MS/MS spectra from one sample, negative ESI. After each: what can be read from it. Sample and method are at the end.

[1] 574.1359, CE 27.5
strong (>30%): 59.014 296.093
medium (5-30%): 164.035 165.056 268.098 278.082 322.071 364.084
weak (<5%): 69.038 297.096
Ranked ion formulas (unconfirmed): C30H24NO11- (90% of fragment height). The first would be C30H25NO11 as [M-H]-. Under C30H24NO11-: main product ions: 364.084 C20H14NO6-, 322.071 C18H12NO5-, 296.093 C17H14NO4-, 278.082 C17H12NO3-, 268.098 C16H14NO3-, 165.056 C9H9O3-, 164.035 C8H6NO3-, 59.014 C2H3O2-. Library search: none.

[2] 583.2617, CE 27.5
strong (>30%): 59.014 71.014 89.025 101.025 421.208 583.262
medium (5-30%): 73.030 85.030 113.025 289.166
[M-H]- of C25H44O15; a weak lead is C=CC(CCCCC)OC1OC(COC2OCC(O)C(O)C2O)C(O)C(O)C1OC1OC(CO)C(O)C(O)C1O or something close to it.
Peaks: 59.014 = C2H3O2-; 71.014 = C3H3O2-; 73.030 = C3H5O2-; 85.030 = C4H5O2-; 89.025 = C3H5O3-; 101.025 = C4H5O3-; 113.025 = C5H5O3-; 289.166 = C14H25O6-; 421.208 = C19H33O10-; 583.262 = precursor

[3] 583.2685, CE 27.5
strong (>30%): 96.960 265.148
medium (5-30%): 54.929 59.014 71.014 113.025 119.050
Small ions: 113.025 C5H5O3-, 71.014 C3H3O2-, 59.014 C2H3O2-. Ranked ion formulas (unconfirmed): C28H43N2O9S- (91% of fragment height). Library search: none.

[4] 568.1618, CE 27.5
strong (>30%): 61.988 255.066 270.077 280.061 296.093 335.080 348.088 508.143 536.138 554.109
Tentative composition C32H26NO9-.
Peaks: 255.066 = C15H11O4-; 270.077 = C15H12NO4-; 280.061 = C16H10NO4-; 296.093 = C17H14NO4-; 335.080 = C19H13NO5-•; 348.088 = C20H14NO5-; 508.143 = C30H22NO7- (loss of C2H4O2); 536.138 = C31H22NO8- (loss of CH4O)

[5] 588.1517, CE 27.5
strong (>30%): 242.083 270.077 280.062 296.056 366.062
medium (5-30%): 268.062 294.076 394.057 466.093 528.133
Tentative composition C31H26NO11-.
Peaks: 242.083 = C14H12NO3-; 268.062 = C15H10NO4-; 270.077 = C15H12NO4-; 280.062 = C16H10NO4-; 296.056 = C16H10NO5-; 366.062 = C19H12NO7-; 394.057 = C20H12NO8-; 466.093 = C27H16NO7-

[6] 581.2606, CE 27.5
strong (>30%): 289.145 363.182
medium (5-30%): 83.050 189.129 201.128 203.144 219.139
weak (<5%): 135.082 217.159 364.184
Tentative composition C29H41O12-.
Peaks: 83.050 = C5H7O-; 135.082 = C9H11O-; 189.129 = C13H17O-; 201.128 = C14H17O-; 203.144 = C14H19O-; 217.159 = C15H21O-; 219.139 = C14H19O2-; 289.145 = C17H21O4-; 363.182 = C20H27O6-

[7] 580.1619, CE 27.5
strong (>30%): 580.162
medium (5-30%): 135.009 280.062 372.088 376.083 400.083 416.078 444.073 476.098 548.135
Losses from the precursor: CH4O to 548.135. Ranked ion formulas (unconfirmed): C33H26NO9- (96% of fragment height). The first would be C33H27NO9 as [M-H]-. Under C33H26NO9-: peaks explained: 548.135 C32H22NO8-, 476.098 C25H18NO9-, 444.073 C24H14NO8-, 416.078 C23H14NO7-, 400.083 C23H14NO6-, 376.083 C21H14NO6-, 372.088 C22H14NO5-, 280.062 C16H10NO4-. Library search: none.

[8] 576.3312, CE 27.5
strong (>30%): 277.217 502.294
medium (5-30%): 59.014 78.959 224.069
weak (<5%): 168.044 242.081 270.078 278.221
C28H51NO9P-; most likely C26H48NO7P as [M+CH3COO]-. No structure assigned.
Peaks: 59.014 = C2H3O2-; 78.959 = O3P-; 224.069 = C7H15NO5P-; 277.217 = C18H29O2-; 502.294 = C25H45NO7P- (loss of C3H6O2)

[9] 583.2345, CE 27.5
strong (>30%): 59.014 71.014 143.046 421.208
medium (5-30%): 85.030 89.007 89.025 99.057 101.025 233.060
Small ions: 143.046 C5H7N2O3-, 101.025 C4H5O3-, 99.057 C4H7N2O-, 89.025 C3H5O3-, 85.030 C4H5O2-, 71.014 C3H3O2-, 59.014 C2H3O2-. Commonly read as 89.025 (lactate), though other structures fit. Ranked ion formulas (unconfirmed): C28H35N6O6S- (100% of fragment height). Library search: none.

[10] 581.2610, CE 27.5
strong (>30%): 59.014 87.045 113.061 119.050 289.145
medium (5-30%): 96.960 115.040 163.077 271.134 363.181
Tentative composition C29H41O12-.
Peaks: 59.014 = C2H3O2-; 87.045 = C4H7O2-; 113.061 = C6H9O2-; 115.040 = C5H7O3-; 119.050 = C8H7O-; 163.077 = C10H11O2-; 271.134 = C17H19O3-; 289.145 = C17H21O4-; 363.181 = C20H27O6-

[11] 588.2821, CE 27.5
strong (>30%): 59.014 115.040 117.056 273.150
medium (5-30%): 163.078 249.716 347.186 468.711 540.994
Ranked ion formulas (unconfirmed): C31H42NO10- (68% of fragment height). The first would be C31H43NO10 as [M-H]-. Under C31H42NO10-: assigned ions: 347.186 C20H27O5-, 273.150 C17H21O3-, 117.056 C5H9O3-, 115.040 C5H7O3-, 59.014 C2H3O2-. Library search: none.

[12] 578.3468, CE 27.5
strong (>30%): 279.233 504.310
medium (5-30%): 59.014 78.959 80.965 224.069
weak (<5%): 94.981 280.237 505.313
A weak lead: LPC 18:2, C26H50NO7P, [M+CH3COO]-.
Peaks: 59.014 = C2H3O2-; 78.959 = O3P-; 224.069 = C7H15NO5P-; 279.233 = C18H31O2-; 504.310 = C25H47NO7P- (loss of C3H6O2)

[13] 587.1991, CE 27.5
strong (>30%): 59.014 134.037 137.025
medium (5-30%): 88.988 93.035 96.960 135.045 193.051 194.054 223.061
Tentative composition C26H35O15-.
Peaks: 59.014 = C2H3O2-; 88.988 = C2HO4-; 93.035 = C6H5O-; 134.037 = C8H6O2-•; 135.045 = C8H7O2-; 137.025 = C7H5O3-; 193.051 = C10H9O4-; 223.061 = C11H11O5-

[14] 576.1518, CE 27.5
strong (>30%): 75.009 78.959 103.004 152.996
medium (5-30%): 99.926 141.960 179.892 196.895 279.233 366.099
Small ions: 103.004 C3H3O4-, 75.009 C2H3O3-. No formula scored well. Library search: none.

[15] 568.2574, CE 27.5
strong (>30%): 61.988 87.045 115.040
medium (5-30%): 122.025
Small ions: 115.040 C5H7O3-, 87.045 C4H7O2-. No formula scored well. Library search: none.

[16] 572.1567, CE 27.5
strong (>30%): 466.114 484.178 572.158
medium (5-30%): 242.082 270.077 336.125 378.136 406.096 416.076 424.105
No formula scored well. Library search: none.

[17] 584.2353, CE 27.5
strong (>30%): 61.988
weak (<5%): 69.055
Ranked ion formulas (unconfirmed): C27H38NO13- (87% of fragment height). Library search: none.

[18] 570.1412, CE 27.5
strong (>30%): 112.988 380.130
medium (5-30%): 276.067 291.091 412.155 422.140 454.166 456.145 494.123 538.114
Losses from the precursor: CH4O to 538.114. Ranked ion formulas (unconfirmed): C31H24NO10- (100% of fragment height). Under C31H24NO10-: assigned ions: 538.114 C30H20NO9-, 456.145 C27H22NO6-, 454.166 C28H24NO5-, 422.140 C27H20NO4-, 380.130 C25H18NO3-, 276.067 C17H10NO3-, 112.988 C4HO4-. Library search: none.

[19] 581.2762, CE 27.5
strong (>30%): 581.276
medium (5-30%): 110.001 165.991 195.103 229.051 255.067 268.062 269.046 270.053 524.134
Ranked ion formulas (unconfirmed): C34H37N4O5- (94% of fragment height). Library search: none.

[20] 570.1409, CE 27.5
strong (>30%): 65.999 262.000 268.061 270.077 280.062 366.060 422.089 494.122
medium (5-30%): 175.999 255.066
Ranked ion formulas (unconfirmed): C31H24NO10- (97% of fragment height). Under C31H24NO10-: fragment formulas: 422.089 C22H16NO8-, 280.062 C16H10NO4-, 270.077 C15H12NO4-, 268.061 C15H10NO4-, 255.066 C15H11O4-, 65.999 C3NO-. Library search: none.

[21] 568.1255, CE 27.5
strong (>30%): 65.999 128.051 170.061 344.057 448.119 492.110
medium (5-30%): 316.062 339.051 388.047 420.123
C31H22NO10-; most likely C31H23NO10 as [M-H]-. No structure assigned.
Peaks: 65.999 = C3NO-; 128.051 = C9H6N-; 170.061 = C11H8NO-; 316.062 = C19H10NO4-; 339.051 = C18H11O7-; 420.123 = C27H18NO4-; 448.119 = C28H18NO5-; 492.110 = C29H18NO7- (loss of C2H4O3)

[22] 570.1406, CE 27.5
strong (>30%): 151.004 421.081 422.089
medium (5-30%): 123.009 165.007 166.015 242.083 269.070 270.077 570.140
Tentative composition C31H24NO10-.
Peaks: 166.015 = C7H4NO4-; 242.083 = C14H12NO3-; 269.070 = C15H11NO4-•; 270.077 = C15H12NO4-; 421.081 = C22H15NO8-•; 422.089 = C22H16NO8-; 570.140 = precursor

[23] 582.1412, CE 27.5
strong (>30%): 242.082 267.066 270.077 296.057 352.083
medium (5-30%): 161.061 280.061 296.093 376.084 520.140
Ranked ion formulas (unconfirmed): C32H24NO10- (100% of fragment height). The first would be C32H25NO10 as [M-H]-. Under C32H24NO10-: peaks explained: 520.140 C31H22NO7-, 376.084 C21H14NO6-, 352.083 C19H14NO6-, 296.093 C17H14NO4-, 296.057 C16H10NO5-, 280.061 C16H10NO4-, 270.077 C15H12NO4-, 267.066 C16H11O4-, 242.082 C14H12NO3-, 161.061 C10H9O2-. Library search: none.

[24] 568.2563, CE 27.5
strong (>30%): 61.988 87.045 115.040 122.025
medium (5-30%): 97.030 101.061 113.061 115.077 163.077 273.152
Small ions: 115.077 C6H11O2-, 115.040 C5H7O3-, 113.061 C6H9O2-, 101.061 C5H9O2-, 97.030 C5H5O2-, 87.045 C4H7O2-. No formula scored well. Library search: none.

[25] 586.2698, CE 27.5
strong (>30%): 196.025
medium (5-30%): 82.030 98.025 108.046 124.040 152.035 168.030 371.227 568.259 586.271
Losses from the precursor: H2O to 568.259. Ranked ion formulas (unconfirmed): C28H44NO10S- (100% of fragment height). The first would be C28H45NO10S as [M-H]-. Under C28H44NO10S-: peaks explained: 568.259 C28H42NO9S-, 371.227 C20H35O4S-, 196.025 C8H6NO5-, 168.030 C7H6NO4-, 152.035 C7H6NO3-, 124.040 C6H6NO2-, 108.046 C6H6NO-, 98.025 C4H4NO2-, 82.030 C4H4NO-. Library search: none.

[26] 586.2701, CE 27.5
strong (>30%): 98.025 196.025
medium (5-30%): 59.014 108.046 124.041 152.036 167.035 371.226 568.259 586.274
Losses from the precursor: H2O to 568.259. Ranked ion formulas (unconfirmed): C28H44NO10S- (100% of fragment height). The first would be C28H45NO10S as [M-H]-. Under C28H44NO10S-: assigned ions: 568.259 C28H42NO9S-, 371.226 C20H35O4S-, 196.025 C8H6NO5-, 167.035 C8H7O4-, 152.036 C7H6NO3-, 124.041 C6H6NO2-, 108.046 C6H6NO-, 98.025 C4H4NO2-, 59.014 C2H3O2-. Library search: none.

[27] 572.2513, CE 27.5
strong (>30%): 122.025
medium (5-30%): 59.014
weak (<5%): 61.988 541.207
Tentative composition C30H38NO10-.
Peaks: 59.014 = C2H3O2-; 122.025 = C6H4NO2-

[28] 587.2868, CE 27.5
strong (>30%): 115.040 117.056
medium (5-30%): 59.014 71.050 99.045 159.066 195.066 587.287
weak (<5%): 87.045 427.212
C32H43O10-; most likely C32H44O10 as [M-H]-. No structure assigned.
Peaks: 59.014 = C2H3O2-; 71.050 = C4H7O-; 87.045 = C4H7O2-; 99.045 = C5H7O2-; 115.040 = C5H7O3-; 117.056 = C5H9O3-; 159.066 = C7H11O4-; 195.066 = C10H11O4-; 427.212 = C25H31O6-; 587.287 = precursor

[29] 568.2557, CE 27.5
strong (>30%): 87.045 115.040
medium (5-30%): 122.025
Ranked ion formulas (unconfirmed): C31H38NO9- (96% of fragment height). The first would be C31H39NO9 as [M-H]-. Under C31H38NO9-: fragment formulas: 122.025 C6H4NO2-, 115.040 C5H7O3-, 87.045 C4H7O2-. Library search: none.

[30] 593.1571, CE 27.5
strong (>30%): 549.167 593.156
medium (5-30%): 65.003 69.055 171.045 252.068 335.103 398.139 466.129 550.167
Losses from the precursor: CO2 to 549.167. No formula scored well. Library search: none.

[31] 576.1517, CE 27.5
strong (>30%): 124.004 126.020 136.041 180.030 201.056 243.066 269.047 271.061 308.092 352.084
Ranked ion formulas (unconfirmed): C30H26NO11- (96% of fragment height). The first would be C30H27NO11 as [M-H]-. Under C30H26NO11-: assigned ions: 352.084 C19H14NO6-, 308.092 C18H14NO4-, 271.061 C15H11O5-, 269.047 C15H9O5-, 243.066 C14H11O4-, 201.056 C12H9O3-, 180.030 C8H6NO4-, 136.041 C7H6NO2-, 126.020 C5H4NO3-. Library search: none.

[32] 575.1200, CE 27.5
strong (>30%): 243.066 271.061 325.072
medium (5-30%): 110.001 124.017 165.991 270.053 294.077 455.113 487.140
C30H23O12-; most likely C30H24O12 as [M-H]-. No structure assigned.
Peaks: 124.017 = C6H4O3-•; 243.066 = C14H11O4-; 270.053 = C15H10O5-•; 271.061 = C15H11O5-; 325.072 = C18H13O6-; 455.113 = C27H19O7-; 487.140 = C28H23O8- (loss of C2O4)

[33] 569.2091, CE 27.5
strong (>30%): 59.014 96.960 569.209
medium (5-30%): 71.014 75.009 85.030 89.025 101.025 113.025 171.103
C23H37O16-; most likely C23H38O16 as [M-H]-. No structure assigned.
Peaks: 59.014 = C2H3O2-; 71.014 = C3H3O2-; 75.009 = C2H3O3-; 85.030 = C4H5O2-; 89.025 = C3H5O3-; 101.025 = C4H5O3-; 113.025 = C5H5O3-; 171.103 = C9H15O3-; 569.209 = precursor

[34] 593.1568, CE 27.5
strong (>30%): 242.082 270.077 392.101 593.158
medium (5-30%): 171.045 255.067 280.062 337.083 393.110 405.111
Ranked ion formulas (unconfirmed): C33H25N2O9- (96% of fragment height). The first would be C33H26N2O9 as [M-H]-. Under C33H25N2O9-: peaks explained: 405.111 C22H17N2O6-, 393.110 C21H17N2O6-, 337.083 C18H13N2O5-, 280.062 C16H10NO4-, 270.077 C15H12NO4-, 255.067 C15H11O4-, 242.082 C14H12NO3-, 171.045 C11H7O2-. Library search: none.

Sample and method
Organism listed for the study: Scutellaria barbata
MS platform: Q Exactive
Dataset: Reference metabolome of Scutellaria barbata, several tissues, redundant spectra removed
